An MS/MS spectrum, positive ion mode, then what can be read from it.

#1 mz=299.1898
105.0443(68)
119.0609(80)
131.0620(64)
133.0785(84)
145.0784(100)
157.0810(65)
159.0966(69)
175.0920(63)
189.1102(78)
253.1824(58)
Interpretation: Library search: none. No formula scored well. Elutes at 246 s.

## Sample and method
Mass spectrometer: maXis
This injection: method: C18 reverse phase, ESI positive, maXis; extract: dichloromethane-methanol (1:1); run type: standard
Project: Sarcophyton coral samples from Palau
Accession: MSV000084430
